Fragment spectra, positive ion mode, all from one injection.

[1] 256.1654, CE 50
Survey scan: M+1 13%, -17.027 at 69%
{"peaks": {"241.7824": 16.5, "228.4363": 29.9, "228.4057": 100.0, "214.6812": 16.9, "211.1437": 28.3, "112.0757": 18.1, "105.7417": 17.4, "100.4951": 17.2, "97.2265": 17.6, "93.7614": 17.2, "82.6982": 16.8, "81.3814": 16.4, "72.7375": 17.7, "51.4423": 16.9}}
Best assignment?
The ion is C12H22N3O3+. A better scan would help confirm this. Some main peaks are unassigned, so the spectrum may be mixed. Retention time: 13.9 min.

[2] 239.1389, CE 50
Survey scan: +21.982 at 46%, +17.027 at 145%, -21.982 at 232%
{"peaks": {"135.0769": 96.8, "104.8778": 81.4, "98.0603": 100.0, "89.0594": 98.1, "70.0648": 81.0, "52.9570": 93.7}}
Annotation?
The ion is C12H19N2O3+. A better scan would help confirm this. (p = 0.97). Retention time: 13.9 min.
Peak formulas, by exact mass: 70.0648: C4H8N+; 98.0603: C5H8NO+; 135.0769: C4H11N2O3+

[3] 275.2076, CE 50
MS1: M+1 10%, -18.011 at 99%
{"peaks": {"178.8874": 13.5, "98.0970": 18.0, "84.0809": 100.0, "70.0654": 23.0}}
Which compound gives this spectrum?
Ion C12H27N4O3+, likely [M+H]+ of C12H26N4O3; structure open. (p = 0.80). Retention time: 13.9 min.
Peak formulas, by exact mass: 70.0654: C4H8N+; 84.0809: C5H10N+; 98.0970: C6H12N+

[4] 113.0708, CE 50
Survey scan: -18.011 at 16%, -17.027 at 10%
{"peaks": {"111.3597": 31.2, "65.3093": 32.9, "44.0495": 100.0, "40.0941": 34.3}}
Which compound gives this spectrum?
The ion is C5H9N2O+. A better scan would help confirm this. (p = 0.91). Retention time: 13.9 min.
Peak formulas, by exact mass: 44.0495: C2H6N+ loss of C3H3NO

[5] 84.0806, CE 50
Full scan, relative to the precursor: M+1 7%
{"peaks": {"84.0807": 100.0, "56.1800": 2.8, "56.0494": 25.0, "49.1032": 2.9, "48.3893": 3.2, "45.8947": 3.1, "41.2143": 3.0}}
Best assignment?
Ion C5H10N+, likely [M+H-H2O]+ of C5H11NO; structure open. A better scan would help confirm this. (p = 0.82). Retention time: 13.9 min.
Structure candidates, most likely first: Pentanenitrile, CCCCC#N as [M+H]+, p=0.16; piperidin-4-ol, OC1CCNCC1 as [M+H-H2O]+, p=0.03; none of these, p=0.81
Peak formulas, by exact mass: 56.0494: C3H6N+ loss of C2H4; 84.0807: C5H10N+ (precursor)

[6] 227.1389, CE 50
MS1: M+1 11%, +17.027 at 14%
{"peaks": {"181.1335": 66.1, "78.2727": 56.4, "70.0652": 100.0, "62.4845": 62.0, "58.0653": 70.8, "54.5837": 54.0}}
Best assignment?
The ion is C11H19N2O3+. (p = 1.00). Retention time: 13.9 min.
Peak formulas, by exact mass: 58.0653: C3H8N+; 70.0652: C4H8N+; 181.1335: C10H17N2O+ loss of CH2O2

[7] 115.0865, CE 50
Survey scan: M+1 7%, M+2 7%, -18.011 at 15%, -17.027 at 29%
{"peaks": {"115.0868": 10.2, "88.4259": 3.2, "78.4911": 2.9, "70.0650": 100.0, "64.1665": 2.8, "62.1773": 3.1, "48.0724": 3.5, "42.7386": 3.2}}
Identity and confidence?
The ion is C5H11N2O+. A better scan would help confirm this. (p = 0.98). Retention time: 13.9 min.
Structure candidates, most likely first: Ornithine, NCCCC(N)C(=O)O as [M+H-H2O]+, p=0.30; prolinamide, NC(=O)C1CCCN1 as [M+H]+, p=0.06; 3-aminopiperidin-2-one, NC1CCCNC1=O as [M+H]+, p=0.04; none of these, p=0.60
Peak formulas, by exact mass: 70.0650: C4H8N+ loss of CH3NO; 115.0868: C5H11N2O+ (precursor)

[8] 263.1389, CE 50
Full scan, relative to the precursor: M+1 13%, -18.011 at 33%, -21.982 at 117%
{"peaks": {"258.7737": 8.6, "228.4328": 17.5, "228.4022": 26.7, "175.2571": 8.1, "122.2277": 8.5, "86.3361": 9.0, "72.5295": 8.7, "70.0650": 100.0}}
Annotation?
Ion C14H19N2O3+, likely [M+H]+ of C14H18N2O3; structure open. A better scan would help confirm this. (p = 0.91). Retention time: 13.9 min.
Structure candidates for C14H18N2O3 [M+H]+, most likely first: Prolylyphenylalanine, O=C(O)C(Cc1ccccc1)NC(=O)C1CCCN1, p=0.29; none of these, p=0.71
Peak formulas, by exact mass: 70.0650: C4H8N+

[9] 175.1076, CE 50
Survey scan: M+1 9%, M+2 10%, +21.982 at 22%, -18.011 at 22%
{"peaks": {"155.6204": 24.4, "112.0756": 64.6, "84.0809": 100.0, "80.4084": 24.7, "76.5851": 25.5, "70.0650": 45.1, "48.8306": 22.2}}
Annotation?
The ion is C7H15N2O3+. (p = 0.99). Retention time: 13.9 min.
Structure candidates for C7H14N2O3 [M+H]+, most likely first: N-epsilon-Formyl-L-lysine, NC(CCCCNC=O)C(=O)O, p=0.20; none of these, p=0.80
Peak formulas, by exact mass: 70.0650: C4H8N+; 84.0809: C5H10N+ loss of C2H5NO3; 112.0756: C6H10NO+ loss of CH5NO2

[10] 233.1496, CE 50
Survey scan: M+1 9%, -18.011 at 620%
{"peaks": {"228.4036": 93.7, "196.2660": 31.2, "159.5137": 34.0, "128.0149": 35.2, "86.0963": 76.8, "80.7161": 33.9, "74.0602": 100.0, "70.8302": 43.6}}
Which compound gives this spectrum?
The ion is C10H21N2O4+. Some main peaks are unassigned, so the spectrum may be mixed. Retention time: 13.9 min.

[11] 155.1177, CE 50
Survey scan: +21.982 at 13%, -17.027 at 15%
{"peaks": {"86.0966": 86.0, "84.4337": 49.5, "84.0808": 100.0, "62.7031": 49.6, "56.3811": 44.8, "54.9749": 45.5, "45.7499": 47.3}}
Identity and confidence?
Ion C8H15N2O+, likely [M+H]+ of C8H14N2O; structure open. Some main peaks are unassigned, so the spectrum may be mixed. Retention time: 13.9 min.

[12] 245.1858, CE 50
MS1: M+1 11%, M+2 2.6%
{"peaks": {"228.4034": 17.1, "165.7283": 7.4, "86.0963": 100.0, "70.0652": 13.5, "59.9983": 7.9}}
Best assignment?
Ion formula probably C12H25N2O3+. (p = 0.83). Retention time: 13.9 min.
Peak formulas, by exact mass: 70.0652: C4H8N+; 86.0963: C5H12N+

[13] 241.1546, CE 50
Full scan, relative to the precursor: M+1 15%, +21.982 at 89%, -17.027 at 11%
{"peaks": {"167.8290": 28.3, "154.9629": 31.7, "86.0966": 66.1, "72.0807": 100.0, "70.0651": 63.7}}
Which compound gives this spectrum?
Ion formula probably C12H21N2O3+. (p = 0.90). Retention time: 13.9 min.
Peak formulas, by exact mass: 70.0651: C4H8N+; 72.0807: C4H10N+; 86.0966: C5H12N+

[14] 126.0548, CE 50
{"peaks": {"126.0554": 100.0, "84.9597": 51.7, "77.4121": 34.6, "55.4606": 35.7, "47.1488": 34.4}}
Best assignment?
The ion is C6H8NO2+. A better scan would help confirm this. Some main peaks are unassigned, so the spectrum may be mixed. The spectrum may be mixed. Retention time: 13.9 min.

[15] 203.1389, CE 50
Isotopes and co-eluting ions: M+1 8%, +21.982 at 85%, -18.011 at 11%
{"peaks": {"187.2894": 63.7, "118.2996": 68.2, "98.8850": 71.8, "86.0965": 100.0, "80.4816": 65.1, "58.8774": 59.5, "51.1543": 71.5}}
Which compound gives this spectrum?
The ion is C9H19N2O3+. A better scan would help confirm this. Some main peaks are unassigned, so the spectrum may be mixed. Retention time: 13.9 min.

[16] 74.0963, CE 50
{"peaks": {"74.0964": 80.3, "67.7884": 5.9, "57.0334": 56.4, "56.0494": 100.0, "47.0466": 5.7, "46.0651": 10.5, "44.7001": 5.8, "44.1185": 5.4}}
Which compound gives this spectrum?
The ion is C4H12N+. A better scan would help confirm this. The spectrum may be mixed. Retention time: 13.9 min.

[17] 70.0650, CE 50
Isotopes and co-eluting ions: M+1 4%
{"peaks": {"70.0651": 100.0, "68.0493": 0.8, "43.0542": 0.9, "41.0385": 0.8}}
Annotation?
The ion is C4H8N+. (p = 0.99). Retention time: 13.9 min.
Peak formulas, by exact mass: 41.0385: C3H5+ loss of CH3N; 43.0542: C3H7+ loss of HCN; 70.0651: C4H8N+ (precursor)

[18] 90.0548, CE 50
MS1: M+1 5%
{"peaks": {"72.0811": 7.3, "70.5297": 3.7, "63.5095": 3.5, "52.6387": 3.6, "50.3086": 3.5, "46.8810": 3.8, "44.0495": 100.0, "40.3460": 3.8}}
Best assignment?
[M+H]+ of C3H7NO2; best candidate, uncertain: Alanine, CC(N)C(=O)O. (p = 0.51). Retention time: 13.9 min.
Structure candidates for C3H7NO2 [M+H]+, most likely first: Alanine, CC(N)C(=O)O, p=0.51; Sarcosine, CNCC(=O)O, p=0.13; none of these, p=0.36
Peak formulas, by exact mass: 44.0495: C2H6N+ loss of CH2O2

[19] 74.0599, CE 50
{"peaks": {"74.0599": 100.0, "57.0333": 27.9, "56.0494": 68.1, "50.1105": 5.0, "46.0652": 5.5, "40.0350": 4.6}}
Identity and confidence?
Ion C3H8NO+, likely [M+H]+ of C3H7NO; structure open. (p = 0.89). Retention time: 13.9 min.
Structure candidates for C3H7NO [M+H]+, most likely first: Aminoacetone, CC(=O)CN, p=0.39; Propanamide, CCC(N)=O, p=0.09; 2-aminoprop-2-en-1-ol, C=C(N)CO, p=0.03; none of these, p=0.49
Peak formulas, by exact mass: 46.0652: C2H8N+ loss of CO; 56.0494: C3H6N+ loss of H2O; 57.0333: C3H5O+ loss of NH3; 74.0599: C3H8NO+ (precursor)

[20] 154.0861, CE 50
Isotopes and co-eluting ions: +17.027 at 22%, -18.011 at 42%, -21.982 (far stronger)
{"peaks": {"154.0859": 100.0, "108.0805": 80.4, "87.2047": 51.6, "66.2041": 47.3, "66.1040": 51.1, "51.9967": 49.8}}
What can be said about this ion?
The ion is C8H12NO2+. A better scan would help confirm this. Retention time: 13.9 min.

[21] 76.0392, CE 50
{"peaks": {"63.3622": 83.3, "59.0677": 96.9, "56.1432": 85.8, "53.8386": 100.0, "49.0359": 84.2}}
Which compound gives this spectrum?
Ion formula probably C2H6NO2+. A better scan would help confirm this. Some main peaks are unassigned, so the spectrum may be mixed. Retention time: 13.9 min.

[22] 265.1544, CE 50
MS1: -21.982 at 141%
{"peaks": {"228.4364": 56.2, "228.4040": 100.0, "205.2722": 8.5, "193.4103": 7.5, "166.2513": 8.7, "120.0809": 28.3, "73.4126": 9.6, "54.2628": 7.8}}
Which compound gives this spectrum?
The ion is C14H21N2O3+. A better scan would help confirm this. Some main peaks are unassigned, so the spectrum may be mixed. Retention time: 13.9 min.

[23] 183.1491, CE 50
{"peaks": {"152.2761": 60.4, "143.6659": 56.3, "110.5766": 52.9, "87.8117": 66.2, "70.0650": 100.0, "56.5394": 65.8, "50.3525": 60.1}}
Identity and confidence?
The ion is C10H19N2O+. Possibly formed in the source. Some main peaks are unassigned, so the spectrum may be mixed. The spectrum may be mixed. Retention time: 14.0 min.

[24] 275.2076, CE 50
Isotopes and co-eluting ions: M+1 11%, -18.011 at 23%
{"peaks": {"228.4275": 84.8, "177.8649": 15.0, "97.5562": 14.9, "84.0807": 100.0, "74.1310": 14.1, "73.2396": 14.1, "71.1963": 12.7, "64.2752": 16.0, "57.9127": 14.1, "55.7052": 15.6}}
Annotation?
The ion is C12H27N4O3+. A better scan would help confirm this. Some main peaks are unassigned, so the spectrum may be mixed. Retention time: 14.0 min.

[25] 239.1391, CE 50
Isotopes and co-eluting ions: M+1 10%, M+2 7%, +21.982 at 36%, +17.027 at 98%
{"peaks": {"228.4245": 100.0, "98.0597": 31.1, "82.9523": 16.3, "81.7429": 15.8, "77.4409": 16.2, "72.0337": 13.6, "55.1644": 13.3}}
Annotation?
The ion is C12H19N2O3+. A better scan would help confirm this. Some main peaks are unassigned, so the spectrum may be mixed. Retention time: 14.0 min.

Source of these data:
Sample origin: Escherichia coli
Instrument: Thermo Orbitrap Exploris 240
Sample metadata: time: 4 h; dose: 4x MIC; strain: clinical isolate; material: culture supernatant
Study: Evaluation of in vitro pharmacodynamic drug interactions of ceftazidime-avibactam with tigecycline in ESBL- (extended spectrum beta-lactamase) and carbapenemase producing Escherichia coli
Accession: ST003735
